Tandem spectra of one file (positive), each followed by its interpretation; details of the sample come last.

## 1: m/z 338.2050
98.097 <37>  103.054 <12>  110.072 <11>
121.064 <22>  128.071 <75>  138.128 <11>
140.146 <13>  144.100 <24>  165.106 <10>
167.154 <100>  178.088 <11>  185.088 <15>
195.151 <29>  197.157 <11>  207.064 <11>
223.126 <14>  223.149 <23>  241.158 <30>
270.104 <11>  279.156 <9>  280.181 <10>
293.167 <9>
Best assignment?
By mass alone: 167.154 C10H19N2+, 138.128 C9H16N+, 128.071 C6H10NO2+, 103.054 C8H7+, 98.097 C6H12N+. RT 2.9 min.

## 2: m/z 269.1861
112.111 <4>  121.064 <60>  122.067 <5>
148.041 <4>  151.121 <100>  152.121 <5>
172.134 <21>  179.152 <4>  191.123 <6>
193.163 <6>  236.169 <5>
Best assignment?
Best ion formula, uncertain: C14H25N2O3+. This scan alone may not settle the call. Estimated probability 0.58. RT 2.9 min.
Fragment ions: m/z 112.111 C7H14N+ (loss of C7H11NO3); m/z 121.064 C8H9O+ (loss of C6H16N2O2); m/z 151.121 C9H15N2+ (loss of C5H10O3); m/z 172.134 C9H18NO2+ (loss of C5H7NO); m/z 179.152 C11H19N2+ (loss of C3H6O3)

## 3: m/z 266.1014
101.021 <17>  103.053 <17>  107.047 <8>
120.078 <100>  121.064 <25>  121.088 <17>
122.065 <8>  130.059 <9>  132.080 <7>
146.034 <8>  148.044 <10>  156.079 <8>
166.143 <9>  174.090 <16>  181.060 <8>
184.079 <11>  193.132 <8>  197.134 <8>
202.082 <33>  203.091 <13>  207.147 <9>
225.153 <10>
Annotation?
C13H16NO5+; most likely C13H15NO5 as [M+H]+. No structure assigned. Estimated probability 0.77. RT 3.0 min.
Fragment ions: m/z 101.021 C4H5O3+ (loss of C9H11NO2); m/z 103.053 C8H7+ (loss of C5H9NO5); m/z 107.047 C7H7O+ (loss of C6H9NO4); m/z 121.064 C8H9O+ (loss of C5H7NO4); m/z 132.080 C9H10N+ (loss of C4H6O5); m/z 156.079 C11H10N+ (loss of C2H6O5); m/z 174.090 C11H12NO+ (loss of C2H4O4)
Possible structures for C13H15NO5 [M+H]+ (probability): N-succinyl-phenylalanine, O=C(O)CCC(=O)NC(Cc1ccccc1)C(=O)O 0.39; CC(C(=O)O)C(=O)NC(Cc1ccccc1)C(=O)O 0.23; none of these 0.38

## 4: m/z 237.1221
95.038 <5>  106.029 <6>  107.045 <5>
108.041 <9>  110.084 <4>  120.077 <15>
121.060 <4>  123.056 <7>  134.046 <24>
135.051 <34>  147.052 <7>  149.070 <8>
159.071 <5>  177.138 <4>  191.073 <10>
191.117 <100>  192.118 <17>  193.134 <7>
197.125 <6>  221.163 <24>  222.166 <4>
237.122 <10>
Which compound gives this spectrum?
C12H17N2O3+; most likely C12H16N2O3 as [M+H]+. No structure assigned. Class: Carboxylic acids and derivatives. Estimated probability 0.84. RT 3.0 min.
Fragment ions: m/z 106.029 C6H4NO+ (loss of C6H13NO2); m/z 107.045 C2H7N2O3+ (loss of C10H10); m/z 121.060 C3H9N2O3+ (loss of C9H8); m/z 123.056 C6H7N2O+ (loss of C6H10O2); m/z 149.070 C8H9N2O+ (loss of C4H8O2); m/z 191.117 C11H15N2O+ (loss of CH2O2); m/z 193.134 C11H17N2O+ (loss of CO2); m/z 237.122 C12H17N2O3+ precursor
Possible structures for C12H16N2O3 [M+H]+ (probability): 4-methyl-2-(pyridine-3-carbonylamino)pentanoic acid, CC(C)CC(NC(=O)c1cccnc1)C(=O)O 0.43; none of these 0.57

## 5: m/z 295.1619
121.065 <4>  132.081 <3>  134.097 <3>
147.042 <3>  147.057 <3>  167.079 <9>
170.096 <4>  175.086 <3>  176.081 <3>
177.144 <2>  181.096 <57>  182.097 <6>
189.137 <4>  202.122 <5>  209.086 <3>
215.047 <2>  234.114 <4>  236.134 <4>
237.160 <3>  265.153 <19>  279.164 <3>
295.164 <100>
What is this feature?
Candidate ion formulas, none certain: C15H23N2O4+ 0.12. RT 3.0 min.

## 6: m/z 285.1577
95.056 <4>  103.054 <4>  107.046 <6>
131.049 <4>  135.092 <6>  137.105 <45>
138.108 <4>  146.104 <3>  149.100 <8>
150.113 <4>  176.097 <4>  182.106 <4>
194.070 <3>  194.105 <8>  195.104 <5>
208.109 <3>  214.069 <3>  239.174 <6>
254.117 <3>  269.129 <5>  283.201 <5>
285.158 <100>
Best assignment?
Best ion formula, uncertain: C17H21N2O2+. Estimated probability 0.66. RT 3.1 min.
Fragment ions: m/z 103.054 C8H7+ (loss of C9H14N2O2); m/z 131.049 C9H7O+ (loss of C8H14N2O); m/z 135.092 C8H11N2+ (loss of C9H10O2); m/z 137.105 C8H13N2+ (loss of C9H8O2); m/z 208.109 C15H14N+ (loss of C2H7NO2); m/z 254.117 C16H16NO2+ (loss of CH5N); m/z 269.129 C16H17N2O2+ (loss of CH4); m/z 285.158 C17H21N2O2+ precursor
Possible structures for C17H20N2O2 [M+H]+ (probability): tropicamide, CCN(Cc1ccncc1)C(=O)C(CO)c1ccccc1 0.26; none of these 0.74

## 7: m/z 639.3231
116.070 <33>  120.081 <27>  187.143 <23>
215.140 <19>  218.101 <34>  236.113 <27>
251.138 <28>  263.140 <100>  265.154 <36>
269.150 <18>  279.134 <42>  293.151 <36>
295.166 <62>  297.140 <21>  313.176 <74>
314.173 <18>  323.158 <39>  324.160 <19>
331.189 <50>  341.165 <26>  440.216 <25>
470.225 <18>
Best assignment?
By mass alone: 120.081 C8H10N+, 116.070 C5H10NO2+. Commonly read as 120.081 (phenylalanine immonium), though other structures fit. RT 3.1 min.

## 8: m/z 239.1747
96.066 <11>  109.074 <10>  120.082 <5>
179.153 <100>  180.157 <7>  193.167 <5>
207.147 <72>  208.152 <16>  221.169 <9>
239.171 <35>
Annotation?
Best ion formula, uncertain: C13H23N2O2+. Estimated probability 0.84. RT 3.2 min.
Fragment ions: m/z 109.074 C6H9N2+ (loss of C7H14O2); m/z 179.153 C11H19N2+ (loss of C2H4O2); m/z 193.167 C12H21N2+ (loss of CH2O2); m/z 207.147 C12H19N2O+ (loss of CH4O); m/z 239.171 C13H23N2O2+ precursor

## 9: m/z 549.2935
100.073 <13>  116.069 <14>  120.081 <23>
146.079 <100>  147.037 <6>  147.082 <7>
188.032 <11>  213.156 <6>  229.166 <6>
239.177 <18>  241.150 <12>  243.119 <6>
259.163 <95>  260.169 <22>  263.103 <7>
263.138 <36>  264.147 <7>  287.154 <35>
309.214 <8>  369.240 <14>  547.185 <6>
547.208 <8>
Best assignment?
Best ion formula, uncertain: C27H41N4O8+. Estimated probability 0.63. RT 3.4 min.
Fragment ions: m/z 116.069 C5H10NO2+; m/z 120.081 C8H10N+; m/z 146.079 C6H12NO3+; m/z 188.032 C10H6NO3+; m/z 213.156 C11H21N2O2+; m/z 239.177 C18H23+; m/z 241.150 C7H21N4O5+; m/z 259.163 C12H23N2O4+; m/z 263.138 C14H19N2O3+; m/z 264.147 C17H18N3+; m/z 369.240 C24H33O3+ (loss of C3H8N4O5)

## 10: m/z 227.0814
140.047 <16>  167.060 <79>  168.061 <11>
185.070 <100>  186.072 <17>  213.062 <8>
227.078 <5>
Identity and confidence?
C13H11N2O2+; most likely C13H10N2O2 as [M+H]+. No structure assigned. This scan alone may not settle the call. Estimated probability 0.90. RT 3.4 min.
Fragment ions: m/z 167.060 C11H7N2+ (loss of C2H4O2); m/z 185.070 C11H9N2O+ (loss of C2H2O); m/z 227.078 C13H11N2O2+ precursor
Possible structures for C13H10N2O2 [M+H]+ (probability): methyl 9H-pyrido[3,4-b]indole-3-carboxylate, COC(=O)c1cc2c(cn1)[nH]c1ccccc12 0.36; COC(=O)c1nccc2c1[nH]c1ccccc12 0.10; none of these 0.54

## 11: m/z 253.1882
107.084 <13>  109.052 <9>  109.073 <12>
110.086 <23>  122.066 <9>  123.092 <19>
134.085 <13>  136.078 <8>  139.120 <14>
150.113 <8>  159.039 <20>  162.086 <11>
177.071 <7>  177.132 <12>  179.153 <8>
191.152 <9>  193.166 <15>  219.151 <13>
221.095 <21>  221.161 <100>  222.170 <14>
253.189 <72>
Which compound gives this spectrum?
Neutral losses: CH4O to 221.161, C2H4O2 to 193.166. RT 3.5 min.

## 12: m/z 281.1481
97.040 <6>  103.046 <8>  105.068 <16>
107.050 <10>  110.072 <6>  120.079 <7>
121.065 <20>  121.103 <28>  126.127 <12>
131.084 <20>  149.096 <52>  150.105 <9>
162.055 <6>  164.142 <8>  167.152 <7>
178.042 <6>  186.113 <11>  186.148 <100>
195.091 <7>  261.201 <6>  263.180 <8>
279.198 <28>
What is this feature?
Best ion formula, uncertain: C14H21N2O4+. This scan alone may not settle the call. RT 3.6 min.

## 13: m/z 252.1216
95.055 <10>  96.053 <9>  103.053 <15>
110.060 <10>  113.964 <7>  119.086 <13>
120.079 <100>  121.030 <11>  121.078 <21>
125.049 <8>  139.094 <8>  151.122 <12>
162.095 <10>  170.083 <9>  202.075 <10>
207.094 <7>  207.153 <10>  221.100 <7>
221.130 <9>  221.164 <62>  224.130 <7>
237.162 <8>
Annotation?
Best ion formula, uncertain: C13H18NO4+. Estimated probability 0.55. RT 3.7 min.
Fragment ions: m/z 103.053 C8H7+ (loss of C5H11NO4); m/z 110.060 C6H8NO+ (loss of C7H10O3); m/z 119.086 C9H11+ (loss of C4H7NO4); m/z 120.079 C8H10N+ (loss of C5H8O4)

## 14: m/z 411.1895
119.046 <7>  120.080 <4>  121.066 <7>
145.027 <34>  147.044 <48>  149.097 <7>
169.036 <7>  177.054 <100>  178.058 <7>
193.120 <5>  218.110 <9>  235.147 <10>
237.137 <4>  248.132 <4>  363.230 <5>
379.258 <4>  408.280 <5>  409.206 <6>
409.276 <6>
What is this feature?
Likely COc1cc(C=CC(=O)NCCCCNC(=O)C=Cc2ccc(O)cc2)ccc1O (C23H26N2O5, [M+H]+). Class: Cinnamic acids and derivatives. Estimated probability 0.74. RT 3.9 min.
Fragment ions: m/z 120.080 C8H10N+; m/z 145.027 C9H5O2+; m/z 147.044 C9H7O2+ coumaroyl acylium; m/z 177.054 C10H9O3+ feruloyl acylium; m/z 193.120 C12H17O2+; m/z 235.147 C18H19+ (loss of C5H8N2O5); m/z 237.137 C16H17N2+ (loss of C7H10O5)
Possible structures for C23H26N2O5 [M+H]+ (probability): COc1cc(C=CC(=O)NCCCCNC(=O)C=Cc2ccc(O)cc2)ccc1O 0.74; none of these 0.26

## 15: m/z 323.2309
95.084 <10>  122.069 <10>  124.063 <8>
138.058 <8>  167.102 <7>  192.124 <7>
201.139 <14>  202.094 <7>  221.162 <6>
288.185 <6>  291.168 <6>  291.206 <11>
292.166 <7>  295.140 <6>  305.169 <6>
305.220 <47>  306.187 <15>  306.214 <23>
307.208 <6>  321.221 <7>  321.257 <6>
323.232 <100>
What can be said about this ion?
Best ion formula, uncertain: C18H31N2O3+. This scan alone may not settle the call. RT 4.0 min.

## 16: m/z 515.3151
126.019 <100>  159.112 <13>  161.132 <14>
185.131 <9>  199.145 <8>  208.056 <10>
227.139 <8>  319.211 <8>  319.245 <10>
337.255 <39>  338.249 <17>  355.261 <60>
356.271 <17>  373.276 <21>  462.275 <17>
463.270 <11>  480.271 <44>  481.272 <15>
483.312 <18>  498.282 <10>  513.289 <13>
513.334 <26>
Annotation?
C26H47N2O6S+; most likely C26H43NO6S as [M+NH4]+. No structure assigned. Class: Steroids and steroid derivatives. Estimated probability 0.76. RT 4.2 min.
Fragment ions: m/z 126.019 C5H4NO3+; m/z 159.112 C7H15N2O2+; m/z 161.132 C12H17+; m/z 185.131 C14H17+; m/z 199.145 C15H19+; m/z 319.211 C16H31O6+ (loss of C10H16N2S); m/z 373.276 C21H41O3S+ (loss of C5H6N2O3); m/z 480.271 C26H42NO5S+ (loss of H2O + NH3); m/z 498.282 C26H44NO6S+ (loss of NH3)

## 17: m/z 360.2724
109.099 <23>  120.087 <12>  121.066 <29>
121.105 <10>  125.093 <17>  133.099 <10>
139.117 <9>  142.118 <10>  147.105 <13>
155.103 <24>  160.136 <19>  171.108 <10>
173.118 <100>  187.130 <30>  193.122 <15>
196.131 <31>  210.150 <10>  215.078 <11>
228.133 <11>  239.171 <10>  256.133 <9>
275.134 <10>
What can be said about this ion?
Best ion formula, uncertain: C19H38NO5+. Estimated probability 0.53. RT 4.3 min.
Fragment ions: m/z 109.099 C8H13+; m/z 121.066 C8H9O+; m/z 133.099 C10H13+; m/z 187.130 C10H19O3+ (loss of C9H19NO2); m/z 193.122 C12H17O2+ (loss of C7H21NO3); m/z 196.131 C11H18NO2+ (loss of C8H20O3)

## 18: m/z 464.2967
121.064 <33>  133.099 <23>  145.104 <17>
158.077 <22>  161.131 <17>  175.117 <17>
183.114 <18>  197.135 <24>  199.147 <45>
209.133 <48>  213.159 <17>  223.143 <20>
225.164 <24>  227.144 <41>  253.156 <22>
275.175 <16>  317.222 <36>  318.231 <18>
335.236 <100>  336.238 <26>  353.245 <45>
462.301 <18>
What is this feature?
C26H42NO6+; most likely C26H41NO6 as [M+H]+. No structure assigned. Class: Steroids and steroid derivatives. Estimated probability 0.88. RT 4.3 min.
Fragment ions: m/z 121.064 C8H9O+; m/z 133.099 C10H13+; m/z 161.131 C12H17+; m/z 183.114 C14H15+; m/z 199.147 C15H19+; m/z 209.133 C16H17+; m/z 225.164 C17H21+; m/z 227.144 C16H19O+; m/z 253.156 C18H21O+; m/z 317.222 C24H29+ (loss of C2H13NO6); m/z 335.236 C24H31O+ (loss of C2H11NO5); m/z 353.245 C24H33O2+ (loss of C2H9NO4)
Possible structures for C26H41NO6 [M+H]+ (probability): 7-oxo-glycodeoxycholate, CC(CCC(=O)NCC(=O)O)C1CCC2C3C(=O)CC4CC(O)CCC4(C)C3CC(O)C12C 0.49; none of these 0.51

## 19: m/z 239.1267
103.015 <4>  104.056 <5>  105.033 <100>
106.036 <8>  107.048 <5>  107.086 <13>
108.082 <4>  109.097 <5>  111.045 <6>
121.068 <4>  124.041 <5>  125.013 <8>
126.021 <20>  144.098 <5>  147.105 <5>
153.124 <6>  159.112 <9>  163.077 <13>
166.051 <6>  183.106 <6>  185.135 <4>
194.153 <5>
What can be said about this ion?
Best ion formula, uncertain: C13H19O4+. Estimated probability 0.55. RT 4.4 min.
Fragment ions: m/z 105.033 C7H5O+ (loss of C6H14O3); m/z 107.048 C7H7O+ (loss of C6H12O3); m/z 107.086 C8H11+ (loss of C5H8O4); m/z 111.045 C6H7O2+ (loss of C7H12O2)

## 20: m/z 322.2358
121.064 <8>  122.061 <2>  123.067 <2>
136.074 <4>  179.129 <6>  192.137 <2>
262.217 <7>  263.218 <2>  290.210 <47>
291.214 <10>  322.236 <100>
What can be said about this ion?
[M+H]+ of C19H31NO3; a weak lead is methyl 12-(5-hydroxy-6-methyl-2-pyridinyl)dodecanoate, COC(=O)CCCCCCCCCCCc1ccc(O)c(C)n1 or something close to it. Estimated probability 0.50. RT 4.4 min.
Fragment ions: m/z 121.064 C8H9O+; m/z 122.061 C7H8NO+; m/z 136.074 C8H10NO+ (loss of C11H22O2); m/z 192.137 C12H18NO+ (loss of C7H14O2); m/z 262.217 C17H28NO+ (loss of C2H4O2); m/z 290.210 C18H28NO2+ (loss of CH4O); m/z 322.236 C19H32NO3+ precursor
Possible structures for C19H31NO3 [M+H]+ (probability): methyl 12-(5-hydroxy-6-methyl-2-pyridinyl)dodecanoate, COC(=O)CCCCCCCCCCCc1ccc(O)c(C)n1 0.27; none of these 0.73

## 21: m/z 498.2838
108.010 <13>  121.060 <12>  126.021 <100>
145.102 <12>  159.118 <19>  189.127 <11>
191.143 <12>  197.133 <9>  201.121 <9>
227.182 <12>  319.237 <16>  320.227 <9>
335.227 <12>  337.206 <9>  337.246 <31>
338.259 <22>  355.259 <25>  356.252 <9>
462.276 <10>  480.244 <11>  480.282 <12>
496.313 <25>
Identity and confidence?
Best ion formula, uncertain: C26H44NO6S+. Class: Steroids and steroid derivatives. Estimated probability 0.85. RT 4.5 min.
Fragment ions: m/z 108.010 C2H6NO2S+; m/z 126.021 C2H8NO3S+; m/z 145.102 C8H17S+; m/z 159.118 C9H19S+; m/z 189.127 C13H17O+; m/z 227.182 C14H27S+; m/z 319.237 C24H31+ (loss of C2H13NO6S); m/z 355.259 C24H35O2+ (loss of C2H9NO4S)

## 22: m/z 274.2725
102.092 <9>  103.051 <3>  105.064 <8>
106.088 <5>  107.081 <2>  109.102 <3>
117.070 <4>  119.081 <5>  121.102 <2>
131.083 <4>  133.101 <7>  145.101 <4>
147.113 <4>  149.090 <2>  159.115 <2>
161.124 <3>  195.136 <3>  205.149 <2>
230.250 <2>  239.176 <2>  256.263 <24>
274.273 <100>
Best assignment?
Best ion formula, uncertain: C16H36NO2+. RT 4.7 min.

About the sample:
Source given for the study: animalia
Mass spectrometer: maXis
Preparation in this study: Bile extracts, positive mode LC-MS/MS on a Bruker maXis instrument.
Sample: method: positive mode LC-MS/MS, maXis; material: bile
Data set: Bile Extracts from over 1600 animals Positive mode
Tags: Bile Acids, Animals, Bile Salts
Repository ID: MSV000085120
